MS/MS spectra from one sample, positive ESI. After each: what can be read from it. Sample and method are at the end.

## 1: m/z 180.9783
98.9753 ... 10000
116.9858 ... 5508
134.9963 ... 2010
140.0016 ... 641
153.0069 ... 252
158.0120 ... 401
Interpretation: Reads as inorganic or metal-containing ion. tR 8.7 min.

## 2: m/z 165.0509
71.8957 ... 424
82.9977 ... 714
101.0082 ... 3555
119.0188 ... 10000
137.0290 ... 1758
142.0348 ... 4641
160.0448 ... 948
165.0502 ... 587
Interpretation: Likely magnesium adduct ion: MgC6H9N2O2+. tR 8.7 min.

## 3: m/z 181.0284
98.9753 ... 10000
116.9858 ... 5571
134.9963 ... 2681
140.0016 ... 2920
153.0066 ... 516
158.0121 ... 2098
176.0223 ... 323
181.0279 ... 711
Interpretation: Likely calcium adduct ion: CaC6H9N2O2+. tR 8.8 min.

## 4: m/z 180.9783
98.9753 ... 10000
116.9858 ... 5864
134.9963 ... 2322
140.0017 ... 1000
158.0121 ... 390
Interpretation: Reads as inorganic or metal-containing ion. tR 8.8 min.

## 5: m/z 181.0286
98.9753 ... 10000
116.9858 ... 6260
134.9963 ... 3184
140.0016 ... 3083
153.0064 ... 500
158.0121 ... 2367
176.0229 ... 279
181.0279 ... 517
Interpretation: Likely calcium adduct ion: CaC6H9N2O2+. tR 8.8 min.

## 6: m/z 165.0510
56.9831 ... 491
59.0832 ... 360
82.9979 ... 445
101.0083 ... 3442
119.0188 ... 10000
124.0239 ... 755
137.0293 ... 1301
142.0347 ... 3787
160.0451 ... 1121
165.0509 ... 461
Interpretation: Likely magnesium adduct ion: MgC6H9N2O2+. tR 8.8 min.

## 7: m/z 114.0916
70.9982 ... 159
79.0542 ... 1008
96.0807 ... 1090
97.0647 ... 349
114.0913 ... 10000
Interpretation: Ion C6H12NO+, likely [M+H]+ of C6H11NO; structure open. tR 8.9 min.
Fragment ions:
- 79.0542: C6H7+ (H2O + NH3 lost)
- 96.0807: C6H10N+ (H2O lost)
- 97.0647: C6H9O+ (NH3 lost)
- 114.0913: precursor
Structure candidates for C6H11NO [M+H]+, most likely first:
- Caprolactam, OC1=NCCCCC1, p=0.34
- Cyclohexanone oxime, ON=C1CCCCC1, p=0.13
- 4-aminobicyclo[3.1.0]hexan-2-ol, NC1CC(O)C2CC12, p=0.05
- other, p=0.48

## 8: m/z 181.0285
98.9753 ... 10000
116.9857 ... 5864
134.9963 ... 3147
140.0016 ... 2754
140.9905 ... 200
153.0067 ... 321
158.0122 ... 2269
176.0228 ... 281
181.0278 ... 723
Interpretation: Likely calcium adduct ion: CaC6H9N2O2+. tR 8.9 min.

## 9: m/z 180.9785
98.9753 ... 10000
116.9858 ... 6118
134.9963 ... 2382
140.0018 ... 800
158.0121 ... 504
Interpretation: Reads as inorganic or metal-containing ion. tR 9.0 min.

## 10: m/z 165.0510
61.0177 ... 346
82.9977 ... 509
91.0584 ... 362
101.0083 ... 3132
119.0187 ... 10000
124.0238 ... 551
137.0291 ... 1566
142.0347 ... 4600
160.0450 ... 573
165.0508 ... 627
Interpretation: Likely magnesium adduct ion: MgC6H9N2O2+. tR 9.0 min.

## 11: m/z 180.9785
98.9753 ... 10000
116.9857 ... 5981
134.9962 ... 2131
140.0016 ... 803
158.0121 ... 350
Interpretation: Reads as inorganic or metal-containing ion. tR 9.1 min.

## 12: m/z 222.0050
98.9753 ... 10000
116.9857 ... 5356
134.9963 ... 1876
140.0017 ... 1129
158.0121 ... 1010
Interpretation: Likely calcium adduct ion: CaC6H9NO4Na+. tR 9.1 min.

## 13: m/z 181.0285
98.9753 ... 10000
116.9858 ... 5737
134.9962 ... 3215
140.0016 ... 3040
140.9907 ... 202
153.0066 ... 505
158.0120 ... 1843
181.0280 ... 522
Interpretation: Likely calcium adduct ion: CaC6H9N2O2+. tR 9.1 min.

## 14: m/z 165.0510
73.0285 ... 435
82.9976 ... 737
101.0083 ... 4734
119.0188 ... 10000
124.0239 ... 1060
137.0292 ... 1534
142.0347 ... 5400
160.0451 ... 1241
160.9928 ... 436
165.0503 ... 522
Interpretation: Likely magnesium adduct ion: MgC6H9N2O2+. tR 9.1 min.

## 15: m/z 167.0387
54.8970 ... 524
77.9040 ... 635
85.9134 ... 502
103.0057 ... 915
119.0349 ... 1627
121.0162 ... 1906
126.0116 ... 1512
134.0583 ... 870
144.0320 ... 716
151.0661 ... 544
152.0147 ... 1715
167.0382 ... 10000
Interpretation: Composition C6H7N4S+; not identified further. tR 9.1 min.

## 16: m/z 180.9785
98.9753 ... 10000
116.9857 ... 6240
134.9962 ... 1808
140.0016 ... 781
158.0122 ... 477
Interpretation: Reads as inorganic or metal-containing ion. tR 9.1 min.

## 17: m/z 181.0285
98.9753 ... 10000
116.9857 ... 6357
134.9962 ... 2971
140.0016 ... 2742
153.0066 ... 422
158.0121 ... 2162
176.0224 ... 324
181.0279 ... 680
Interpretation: Likely calcium adduct ion: CaC6H9N2O2+. tR 9.2 min.

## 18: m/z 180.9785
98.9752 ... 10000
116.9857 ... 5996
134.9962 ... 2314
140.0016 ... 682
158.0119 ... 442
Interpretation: Reads as inorganic or metal-containing ion. tR 9.3 min.

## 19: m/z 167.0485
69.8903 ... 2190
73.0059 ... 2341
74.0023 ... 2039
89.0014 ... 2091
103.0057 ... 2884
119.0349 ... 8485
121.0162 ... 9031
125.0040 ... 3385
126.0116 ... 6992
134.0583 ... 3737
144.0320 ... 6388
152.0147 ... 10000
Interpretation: Precursor loses C6H6 to 89.0014. tR 9.3 min.

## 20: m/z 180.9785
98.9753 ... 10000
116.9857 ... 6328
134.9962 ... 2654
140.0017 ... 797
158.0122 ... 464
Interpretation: Reads as inorganic or metal-containing ion. tR 9.4 min.

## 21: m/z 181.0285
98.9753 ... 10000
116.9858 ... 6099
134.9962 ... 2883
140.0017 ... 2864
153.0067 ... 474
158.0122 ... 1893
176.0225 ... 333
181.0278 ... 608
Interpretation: Likely calcium adduct ion: CaC6H9N2O2+. tR 9.4 min.

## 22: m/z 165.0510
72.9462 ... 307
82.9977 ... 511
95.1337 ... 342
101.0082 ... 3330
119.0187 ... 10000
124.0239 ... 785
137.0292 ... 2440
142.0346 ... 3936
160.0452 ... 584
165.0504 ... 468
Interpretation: Likely magnesium adduct ion: MgC6H9N2O2+. tR 9.4 min.

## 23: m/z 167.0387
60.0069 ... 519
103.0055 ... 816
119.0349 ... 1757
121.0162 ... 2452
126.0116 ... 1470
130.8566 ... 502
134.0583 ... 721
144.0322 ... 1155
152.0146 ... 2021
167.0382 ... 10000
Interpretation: Composition C6H7N4S+; not identified further. Likely class: Imidazopyrimidines. tR 9.4 min.
Fragment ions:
- 119.0349: C5H3N4+ (CH4S lost)
- 126.0116: C4H4N3S+ (C2H3N lost)
- 134.0583: C6H6N4+•
- 152.0146: C5H4N4S+•
- 167.0382: precursor

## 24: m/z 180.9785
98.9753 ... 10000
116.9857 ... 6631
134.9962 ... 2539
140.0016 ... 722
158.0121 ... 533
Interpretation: Reads as inorganic or metal-containing ion. tR 9.4 min.

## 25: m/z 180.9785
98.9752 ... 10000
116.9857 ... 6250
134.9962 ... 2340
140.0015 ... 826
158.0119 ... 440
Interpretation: Reads as inorganic or metal-containing ion. tR 9.5 min.

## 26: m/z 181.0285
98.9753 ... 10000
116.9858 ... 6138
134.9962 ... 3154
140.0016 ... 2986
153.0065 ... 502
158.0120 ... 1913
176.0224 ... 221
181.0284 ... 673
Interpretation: Likely calcium adduct ion: CaC6H9N2O2+. tR 9.5 min.

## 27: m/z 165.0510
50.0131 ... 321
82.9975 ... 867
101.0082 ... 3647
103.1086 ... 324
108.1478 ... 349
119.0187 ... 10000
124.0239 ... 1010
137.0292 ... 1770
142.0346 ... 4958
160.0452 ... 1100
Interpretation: Likely magnesium adduct ion: MgC6H9N2O2+. tR 9.5 min.

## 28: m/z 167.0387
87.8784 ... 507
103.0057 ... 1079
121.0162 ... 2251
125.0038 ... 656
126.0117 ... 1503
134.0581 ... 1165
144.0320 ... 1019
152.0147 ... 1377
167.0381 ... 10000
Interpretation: Composition C6H7N4S+; not identified further. tR 9.5 min.

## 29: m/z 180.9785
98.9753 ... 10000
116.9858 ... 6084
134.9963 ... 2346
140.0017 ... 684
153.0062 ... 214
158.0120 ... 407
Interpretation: Reads as inorganic or metal-containing ion. tR 9.6 min.

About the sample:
MS platform: Thermo Fusion
Run details: material: metabolite standards; method: positive ion mode; run type: standard
Project: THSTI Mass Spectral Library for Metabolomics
